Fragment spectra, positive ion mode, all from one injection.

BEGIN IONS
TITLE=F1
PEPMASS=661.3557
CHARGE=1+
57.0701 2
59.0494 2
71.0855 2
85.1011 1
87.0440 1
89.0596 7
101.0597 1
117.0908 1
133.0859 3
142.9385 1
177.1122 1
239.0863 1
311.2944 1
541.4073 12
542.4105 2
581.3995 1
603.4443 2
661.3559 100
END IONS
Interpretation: Mass differences fit SO3 to 581.3995. Small ions: 133.0859 C6H13O3+, 117.0908 C6H13O2+, 101.0597 C5H9O2+, 89.0596 C4H9O2+, 87.0440 C4H7O2+, 85.1011 C6H13+, 71.0855 C5H11+, 59.0494 C3H7O+, 57.0701 C4H9+. Often a marker: 133.0859 (polyethylene glycol unit), 89.0596 (polyethylene glycol unit); isomers are possible. Retention time: 8.3 min.

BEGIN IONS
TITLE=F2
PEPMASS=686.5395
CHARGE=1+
57.0701 26 C4H9+
59.0494 5 C3H7O+
71.0855 30 C5H11+
73.0647 8 C4H9O+
83.0854 5 C6H11+
85.1011 22 C6H13+
87.0440 10 C4H7O2+
89.0596 100 C4H9O2+
97.1011 6 C7H13+
117.0909 8 C6H13O2+
130.0862 7
133.0858 57 C6H13O3+
177.1120 22 C8H17O4+
221.1380 4
299.2940 4 C19H39O2+
311.2938 4
669.5142 5 C35H73O11+ loss of NH3
686.5490 4 C35H76NO11+ (precursor)
END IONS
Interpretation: Tentatively CCCCCCCCCCCCCCCOCCOCCOCCOCCOCCOCCOCCOCCOCCOCCO or a related isomer (C35H72O11, [M+NH4]+). Class: Organooxygen compounds. (p = 0.52). Retention time: 8.3 min.
Structure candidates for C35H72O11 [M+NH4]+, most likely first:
CCCCCCCCCCCCCCCOCCOCCOCCOCCOCCOCCOCCOCCOCCOCCO, p=40%
not listed, p=60%

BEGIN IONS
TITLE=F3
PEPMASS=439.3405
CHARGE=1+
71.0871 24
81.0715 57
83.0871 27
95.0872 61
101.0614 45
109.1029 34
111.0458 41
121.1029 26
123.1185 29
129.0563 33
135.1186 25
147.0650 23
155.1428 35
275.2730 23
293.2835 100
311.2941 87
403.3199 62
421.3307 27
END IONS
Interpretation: Best ion formula, uncertain: C26H47O5+. A better scan would help confirm this. Some main peaks are unassigned, so the spectrum may be mixed. Retention time: 8.3 min.

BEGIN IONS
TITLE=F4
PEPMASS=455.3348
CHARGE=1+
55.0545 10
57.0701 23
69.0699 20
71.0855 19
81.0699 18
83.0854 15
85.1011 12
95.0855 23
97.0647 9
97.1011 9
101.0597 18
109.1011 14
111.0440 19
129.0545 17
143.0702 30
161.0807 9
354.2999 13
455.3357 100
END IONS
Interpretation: Small ions: 161.0807 C7H13O4+, 143.0702 C7H11O3+, 129.0545 C6H9O3+, 111.0440 C6H7O2+, 109.1011 C8H13+, 101.0597 C5H9O2+, 97.1011 C7H13+, 97.0647 C6H9O+, 95.0855 C7H11+, 85.1011 C6H13+, 83.0854 C6H11+, 81.0699 C6H9+, 71.0855 C5H11+, 69.0699 C5H9+, 57.0701 C4H9+, 55.0545 C4H7+. Retention time: 8.3 min.

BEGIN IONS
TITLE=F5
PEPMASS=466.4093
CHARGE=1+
57.0701 40 C4H9+
59.0494 19 C3H7O+
71.0855 45 C5H11+
83.0854 6 C6H11+
85.1011 31 C6H13+
87.0440 8 C4H7O2+
89.0596 100
97.1012 8 C7H13+
117.0908 7 C6H13O2+
130.0862 8
131.1066 10 C7H15O2+
133.0858 33
177.1121 7
239.1487 16 C10H23O6+
257.2473 12
315.2890 8
425.3020 10
449.3833 23 C25H53O6+ loss of NH3
END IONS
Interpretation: Tentatively CCCCCCCCCCCCCCCOCCOCCOCCOCCOCCO or a related isomer (C25H52O6, [M+NH4]+). (p = 0.52). Retention time: 8.3 min.
Structure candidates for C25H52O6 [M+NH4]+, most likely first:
CCCCCCCCCCCCCCCOCCOCCOCCOCCOCCO, p=52%
not listed, p=48%

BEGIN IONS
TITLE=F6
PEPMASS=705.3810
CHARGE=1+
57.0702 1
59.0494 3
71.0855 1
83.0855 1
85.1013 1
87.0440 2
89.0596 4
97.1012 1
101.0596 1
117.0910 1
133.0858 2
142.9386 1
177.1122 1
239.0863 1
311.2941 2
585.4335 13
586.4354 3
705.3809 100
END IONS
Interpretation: Formula candidates: C34H61N2O9S2+ (score 0.09, explains 89%). Small ions: 133.0858 C6H13O3+, 117.0910 C6H13O2+, 101.0596 C5H9O2+, 97.1012 C7H13+, 89.0596 C4H9O2+, 87.0440 C4H7O2+, 85.1013 C6H13+, 83.0855 C6H11+, 71.0855 C5H11+, 59.0494 C3H7O+, 57.0702 C4H9+. Often a marker: 133.0858 (polyethylene glycol unit), 89.0596 (polyethylene glycol unit); isomers are possible. Retention time: 8.3 min.

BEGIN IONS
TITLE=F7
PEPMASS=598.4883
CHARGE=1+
57.0701 24 C4H9+
59.0494 7 C3H7O+
71.0856 27 C5H11+
73.0648 7 C4H9O+
83.0855 4 C6H11+
85.1011 19 C6H13+
87.0440 5 C4H7O2+
89.0596 100
97.1012 5 C7H13+
117.0909 8 C6H13O2+
133.0858 54
177.1120 20
221.1382 4
299.2942 6 C19H39O2+
343.3206 4
371.2272 7 C16H35O9+
581.4623 11 C31H65O9+ loss of NH3
598.4899 3 C31H68NO9+ (precursor)
END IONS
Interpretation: Tentatively CCCCCCCCCCCCCCCOCCOCCOCCOCCOCCOCCOCCOCCO or a related isomer (C31H64O9, [M+NH4]+). Class: Organooxygen compounds. (p = 0.64). Retention time: 8.4 min.
Structure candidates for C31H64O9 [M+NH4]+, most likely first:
CCCCCCCCCCCCCCCOCCOCCOCCOCCOCCOCCOCCOCCO, p=64%
not listed, p=36%

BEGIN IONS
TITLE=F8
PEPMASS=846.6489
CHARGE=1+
59.0494 100 C3H7O+
101.0960 3
115.1116 23 C7H15O+
117.0909 11 C6H13O2+
173.1535 30 C10H21O2+
231.1953 4 C13H27O3+
END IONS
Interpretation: C43H92NO14+; most likely C43H88O14 as [M+NH4]+. No structure assigned. Class: Organooxygen compounds. A better scan would help confirm this. (p = 0.77). Retention time: 8.4 min.
Structure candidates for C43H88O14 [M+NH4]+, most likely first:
CCCCCCCCCCCCOCC(C)OCC(C)OCC(C)OCC(C)OCC(C)OCCOCCOCCOCCOCCOCCOCCOCCO (in silico), p=10%
not listed, p=90%

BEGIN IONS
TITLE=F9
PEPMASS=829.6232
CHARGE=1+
59.0494 100 C3H7O+
101.0960 3
115.1116 20 C7H15O+
117.0909 12 C6H13O2+
173.1534 23 C10H21O2+
END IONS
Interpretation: Best ion formula, uncertain: C43H89O14+. This ion alone may not settle the call. (p = 0.72). Retention time: 8.4 min.

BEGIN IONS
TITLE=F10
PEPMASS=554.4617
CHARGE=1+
57.0701 24 C4H9+
71.0855 28 C5H11+
73.0648 6 C4H9O+
83.0855 4 C6H11+
85.1011 21 C6H13+
87.0440 5 C4H7O2+
89.0596 100
97.1012 5 C7H13+
99.1167 3
117.0909 5 C6H13O2+
130.0862 5
133.0858 55
177.1120 19
221.1382 3
299.2941 6 C19H39O2+
327.2010 14 C14H31O8+
343.3205 4
537.4360 15 C29H61O8+ loss of NH3
END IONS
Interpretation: Tentatively CCCCCCCCCCCCCCCOCCOCCOCCOCCOCCOCCOCCO or a related isomer (C29H60O8, [M+NH4]+). (p = 0.65). Retention time: 8.4 min.
Structure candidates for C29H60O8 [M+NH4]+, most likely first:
CCCCCCCCCCCCCCCOCCOCCOCCOCCOCCOCCOCCO, p=65%
not listed, p=35%

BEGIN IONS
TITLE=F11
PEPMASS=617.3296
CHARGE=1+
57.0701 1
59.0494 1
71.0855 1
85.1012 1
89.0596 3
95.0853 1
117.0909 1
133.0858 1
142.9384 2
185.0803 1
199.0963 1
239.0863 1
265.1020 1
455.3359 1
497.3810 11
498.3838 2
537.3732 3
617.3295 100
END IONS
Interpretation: Best ion formula, uncertain: C30H45N6O8+. This spectrum alone may not be enough to confirm it. Retention time: 8.4 min.

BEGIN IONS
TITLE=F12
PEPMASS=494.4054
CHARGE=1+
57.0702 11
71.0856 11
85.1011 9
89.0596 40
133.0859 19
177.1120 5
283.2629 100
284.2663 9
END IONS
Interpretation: Best ion formula, uncertain: C26H56NO7+. Some main peaks are unassigned, so the spectrum may be mixed. Retention time: 8.4 min.

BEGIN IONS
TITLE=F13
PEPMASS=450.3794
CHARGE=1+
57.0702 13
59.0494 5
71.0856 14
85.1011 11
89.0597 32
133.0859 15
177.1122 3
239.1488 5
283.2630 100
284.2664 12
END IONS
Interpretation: Ion formula C24H52NO6+; adduct and structure open. Some main peaks are unassigned, so the spectrum may be mixed. Retention time: 8.4 min.

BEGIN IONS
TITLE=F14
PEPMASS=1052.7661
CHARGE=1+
73.0284 3
73.0648 8 C4H9O+
83.0855 3
85.1011 16 C6H13+
87.0440 22 C4H7O2+
89.0596 100 C4H9O2+
97.1011 6 C7H13+
117.0909 14 C6H13O2+
130.0862 9
131.0702 6 C6H11O3+
133.0858 60 C6H13O3+
161.1169 4
175.0964 5 C8H15O4+
177.1120 24 C8H17O4+
221.1381 4 C10H21O5+
313.3097 5 C20H41O2+
357.3359 3
1052.7737 12 C52H110NO19+ (precursor)
END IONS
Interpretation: Tentatively CCCCCCCCCCCCCCCCOCCOCCOCCOCCOCCOCCOCCOCCOCCOCCOCCOCCOCCOCCOCCOCCOCCOCCO or a related isomer (C52H106O19, [M+NH4]+). Class: Organooxygen compounds. (p = 0.67). Retention time: 8.4 min.
Structure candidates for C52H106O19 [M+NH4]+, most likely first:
CCCCCCCCCCCCCCCCOCCOCCOCCOCCOCCOCCOCCOCCOCCOCCOCCOCCOCCOCCOCCOCCOCCOCCO, p=67%
not listed, p=33%

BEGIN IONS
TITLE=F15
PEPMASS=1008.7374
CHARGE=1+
71.0855 20 C5H11+
73.0648 7 C4H9O+
83.0854 4
85.1011 17 C6H13+
87.0440 21 C4H7O2+
89.0596 100 C4H9O2+
97.1011 4 C7H13+
117.0909 11 C6H13O2+
130.0862 9
131.0702 6 C6H11O3+
133.0858 61 C6H13O3+
161.1171 3
175.0963 4
177.1120 22 C8H17O4+
221.1381 5 C10H21O5+
225.2574 4 C16H33+
313.3098 3
1008.7490 9 C50H106NO18+ (precursor)
END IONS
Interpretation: Tentatively CCCCCCCCCCCCCCCCOCCOCCOCCOCCOCCOCCOCCOCCOCCOCCOCCOCCOCCOCCOCCOCCOCCO or a related isomer (C50H102O18, [M+NH4]+). (p = 0.55). Retention time: 8.4 min.
Structure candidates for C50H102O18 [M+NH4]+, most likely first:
CCCCCCCCCCCCCCCCOCCOCCOCCOCCOCCOCCOCCOCCOCCOCCOCCOCCOCCOCCOCCOCCOCCO, p=55%
not listed, p=45%

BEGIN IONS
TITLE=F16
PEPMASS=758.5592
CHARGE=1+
57.0701 17 C4H9+
59.0494 100 C3H7O+
71.0855 8 C5H11+
85.1011 6 C6H13+
87.0440 21 C4H7O2+
89.0596 13 C4H9O2+
101.0961 3
115.1116 20 C7H15O+
117.0909 10 C6H13O2+
133.0859 3
173.1535 25 C10H21O2+
194.1174 4 C11H16NO2+
212.1278 3
758.5688 4 C38H80NO13+ (precursor)
END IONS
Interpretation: Best ion formula, uncertain: C38H80NO13+. A better scan would help confirm this. (p = 0.68). Retention time: 8.5 min.
Structure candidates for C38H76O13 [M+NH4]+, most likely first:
CCCCCCCCCCCCCCCCOCCOCCOCCOCCOCCOCCOCCOCCOCCOCCOCC(=O)O, p=40%
not listed, p=60%

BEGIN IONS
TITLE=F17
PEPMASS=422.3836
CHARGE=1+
57.0701 25 C4H9+
69.0699 3
71.0855 28 C5H11+
83.0854 3
85.1011 20 C6H13+
89.0596 100
97.1011 5 C7H13+
107.0702 8 C4H11O3+
130.0863 5
133.0858 42
151.0963 7 C6H15O4+
177.1120 10
195.1226 48 C8H19O5+
405.3571 38 C23H49O5+ loss of NH3
406.3599 6
END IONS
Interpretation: Likely 2-[2-[2-(2-pentadecoxyethoxy)ethoxy]ethoxy]ethanol, CCCCCCCCCCCCCCCOCCOCCOCCOCCO or a close isomer (C23H48O5, [M+NH4]+). Class: Organooxygen compounds. (p = 0.70). Retention time: 8.5 min.
Structure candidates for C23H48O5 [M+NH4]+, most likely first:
2-[2-[2-(2-pentadecoxyethoxy)ethoxy]ethoxy]ethanol, CCCCCCCCCCCCCCCOCCOCCOCCOCCO, p=70%
not listed, p=30%

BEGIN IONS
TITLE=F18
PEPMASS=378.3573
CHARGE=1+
57.0702 25 C4H9+
71.0856 28 C5H11+
85.1011 20 C6H13+
89.0596 100
107.0702 6 C4H11O3+
130.0862 7
133.0858 26
151.0964 82 C6H15O4+
361.3310 21 C21H45O4+ loss of NH3
362.3345 3
END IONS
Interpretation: Tentatively 2-[2-(2-pentadecoxyethoxy)ethoxy]ethanol, CCCCCCCCCCCCCCCOCCOCCOCCO or a related isomer (C21H44O4, [M+NH4]+). Class: Organooxygen compounds. (p = 0.64). Retention time: 8.5 min.
Structure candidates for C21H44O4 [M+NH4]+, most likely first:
2-[2-(2-pentadecoxyethoxy)ethoxy]ethanol, CCCCCCCCCCCCCCCOCCOCCOCCO, p=64%
not listed, p=36%

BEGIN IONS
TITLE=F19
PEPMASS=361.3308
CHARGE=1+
57.0702 39 C4H9+
59.0494 7 C3H7O+
71.0856 38 C5H11+
85.1012 26 C6H13+
89.0597 100
97.1013 3
107.0702 7 C4H11O3+
130.0863 9
133.0859 20
151.0964 40 C6H15O4+
END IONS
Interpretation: Tentatively 2-[2-(2-pentadecoxyethoxy)ethoxy]ethanol, CCCCCCCCCCCCCCCOCCOCCOCCO or a related isomer (C21H44O4, [M+H]+). Class: Organooxygen compounds. (p = 0.67). Retention time: 8.5 min.
Structure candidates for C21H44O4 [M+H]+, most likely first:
2-[2-(2-pentadecoxyethoxy)ethoxy]ethanol, CCCCCCCCCCCCCCCOCCOCCOCCO, p=67%
not listed, p=33%

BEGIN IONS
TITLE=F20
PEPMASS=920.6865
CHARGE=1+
71.0855 24 C5H11+
73.0648 7 C4H9O+
85.1011 17 C6H13+
87.0440 19 C4H7O2+
89.0596 100 C4H9O2+
97.1012 3
115.1117 3
117.0909 11 C6H13O2+
130.0862 9
131.0703 6 C6H11O3+
133.0858 62 C6H13O3+
173.1534 4
175.0964 4
177.1120 23 C8H17O4+
221.1382 5 C10H21O5+
225.2575 5 C16H33+
920.6960 7 C46H98NO16+ (precursor)
END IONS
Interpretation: Tentatively CCCCCCCCCCCCCCCCOCCOCCOCCOCCOCCOCCOCCOCCOCCOCCOCCOCCOCCOCCOCCO or a related isomer (C46H94O16, [M+NH4]+). (p = 0.51). Retention time: 8.5 min.
Structure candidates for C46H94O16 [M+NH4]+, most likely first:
CCCCCCCCCCCCCCCCOCCOCCOCCOCCOCCOCCOCCOCCOCCOCCOCCOCCOCCOCCOCCO, p=37%
not listed, p=63%

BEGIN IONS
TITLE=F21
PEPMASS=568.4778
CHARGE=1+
57.0701 94 C4H9+
59.0494 21 C3H7O+
69.0699 11 C5H9+
71.0855 98 C5H11+
73.0284 40 C3H5O2+
73.0648 12 C4H9O+
85.1011 74 C6H13+
87.0440 13 C4H7O2+
89.0596 100
97.1011 16 C7H13+
99.1167 14 C7H15+
111.1167 13 C8H15+
117.0909 19 C6H13O2+
133.0858 34
169.1949 11 C12H25+
175.1326 12 C9H19O3+
177.1119 13
301.2733 30 C18H37O3+
END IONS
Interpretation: C30H66NO8+; most likely C30H62O8 as [M+NH4]+. No structure assigned. (p = 0.94). Retention time: 8.5 min.
Structure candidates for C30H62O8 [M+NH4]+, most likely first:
CCCCCCCCCCCCCOCC(C)OCC(C)OCC(C)OCCOCCOCCOCCO, p=20%
CCCCCCCCCCCCCOCCOCCOCCOCCOCCOCCOCCOC(C)C, p=5%
not listed, p=75%

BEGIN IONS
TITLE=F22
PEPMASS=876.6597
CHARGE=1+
71.0855 23 C5H11+
73.0648 5 C4H9O+
85.1011 18 C6H13+
87.0440 17 C4H7O2+
89.0596 100 C4H9O2+
117.0909 8 C6H13O2+
130.0862 8
131.0702 5 C6H11O3+
133.0858 63 C6H13O3+
175.0963 3
177.1120 22 C8H17O4+
221.1380 5 C10H21O5+
225.2574 5 C16H33+
876.6722 5
END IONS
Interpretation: Tentatively CCCCCCCCCCCCCCCCOCCOCCOCCOCCOCCOCCOCCOCCOCCOCCOCCOCCOCCOCCO or a related isomer (C44H90O15, [M+NH4]+). Class: Organooxygen compounds. (p = 0.52). Retention time: 8.5 min.
Structure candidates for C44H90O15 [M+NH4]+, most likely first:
CCCCCCCCCCCCCCCCOCCOCCOCCOCCOCCOCCOCCOCCOCCOCCOCCOCCOCCOCCO, p=43%
not listed, p=57%

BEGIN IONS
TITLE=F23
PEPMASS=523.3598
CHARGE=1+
57.0338 2 C3H5O+
57.0701 7 C4H9+
59.0494 4 C3H7O+
71.0855 7 C5H11+
73.0284 2 C3H5O2+
81.0699 2 C6H9+
83.0854 2 C6H11+
85.1011 5 C6H13+
87.0439 2 C4H7O2+
89.0596 9
95.0855 2 C7H11+
101.0597 4 C5H9O2+
133.0858 3
211.0939 24 C9H16NaO4+
267.1200 3 C12H20NaO5+
297.2787 2 C19H37O2+
313.2734 7 C19H37O3+
523.3609 100 C28H52NaO7+ (precursor)
END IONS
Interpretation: Best ion formula, uncertain: C28H52NaO7+. Retention time: 8.5 min.

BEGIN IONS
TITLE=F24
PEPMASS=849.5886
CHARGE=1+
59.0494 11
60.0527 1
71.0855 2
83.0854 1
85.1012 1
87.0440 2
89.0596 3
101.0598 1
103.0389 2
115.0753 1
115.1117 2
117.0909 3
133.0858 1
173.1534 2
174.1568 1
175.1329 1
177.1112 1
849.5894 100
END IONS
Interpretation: Small ions: 173.1534 C10H21O2+, 133.0858 C6H13O3+, 117.0909 C6H13O2+, 115.1117 C7H15O+, 115.0753 C6H11O2+, 103.0389 C4H7O3+, 101.0598 C5H9O2+, 89.0596 C4H9O2+, 87.0440 C4H7O2+, 85.1012 C6H13+, 83.0854 C6H11+, 71.0855 C5H11+, 59.0494 C3H7O+. Often a marker: 89.0596 (polyethylene glycol unit); isomers are possible. Retention time: 8.5 min.

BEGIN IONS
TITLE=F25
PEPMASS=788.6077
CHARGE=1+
57.0701 22 C4H9+
59.0494 7 C3H7O+
71.0855 25 C5H11+
73.0648 5 C4H9O+
85.1011 19 C6H13+
87.0440 15 C4H7O2+
89.0596 100 C4H9O2+
99.1168 3
117.0909 7 C6H13O2+
130.0862 8
131.0701 5 C6H11O3+
133.0858 66 C6H13O3+
175.0964 3
177.1120 22 C8H17O4+
221.1380 5 C10H21O5+
225.2574 5 C16H33+
547.3325 5 C24H51O13+
691.4947 4
END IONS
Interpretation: Tentatively CCCCCCCCCCCCCCCCOCCOCCOCCOCCOCCOCCOCCOCCOCCOCCOCCOCCO or a related isomer (C40H82O13, [M+NH4]+). (p = 0.52). Retention time: 8.6 min.
Structure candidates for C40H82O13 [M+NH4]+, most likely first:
CCCCCCCCCCCCCCCCOCCOCCOCCOCCOCCOCCOCCOCCOCCOCCOCCOCCO, p=38%
CCCCCCCCC(CCCCCC)COCCOCCOCCOCCOCCOCCOCCOCCOCCOCCOCCOCCO, p=5%
CCCCCCCCCCCCC(CC)COCCOCCOCCOCCOCCOCCOCCOCCOCCOCCOCCOCCO, p=4%
not listed, p=53%

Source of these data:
Source given for the study: built environment
Acquired on: Q Exactive
Surface location: stair_handrail
Extract: 50% ethanol
Material: metal surface swab
Setting: office building
Method: C18 positive ESI Q Exactive Plus
Study: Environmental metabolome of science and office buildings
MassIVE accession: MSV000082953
